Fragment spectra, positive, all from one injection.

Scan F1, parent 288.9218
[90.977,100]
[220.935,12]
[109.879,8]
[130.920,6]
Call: Reads as inorganic or metal-containing ion. Retention 221 s.

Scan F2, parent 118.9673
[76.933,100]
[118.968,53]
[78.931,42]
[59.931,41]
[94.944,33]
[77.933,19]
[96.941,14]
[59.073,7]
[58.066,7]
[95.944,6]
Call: Reads as inorganic or metal-containing ion. Retention 711 s.

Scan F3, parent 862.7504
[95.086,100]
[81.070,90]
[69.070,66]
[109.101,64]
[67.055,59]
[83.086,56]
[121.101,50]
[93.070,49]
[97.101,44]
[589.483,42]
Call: Likely formula C53H96O7 ([M+NH4]+, ion C53H100NO7+). Class: Glycerolipids. Retention 595 s.
Assigned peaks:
m/z 589.483 C37H65O5+
m/z 121.101 C9H13+
m/z 109.101 C8H13+
m/z 97.101 C7H13+
m/z 95.086 C7H11+
m/z 93.070 C7H9+
m/z 83.086 C6H11+
m/z 81.070 C6H9+
m/z 69.070 C5H9+
m/z 67.055 C5H7+

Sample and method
MS platform: Q Exactive
Study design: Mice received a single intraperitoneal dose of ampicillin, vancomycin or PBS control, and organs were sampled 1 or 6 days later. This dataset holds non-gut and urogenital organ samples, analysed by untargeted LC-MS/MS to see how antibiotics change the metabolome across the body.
Run type: blank
Study: ABX 3D Mouse Plates 22-28
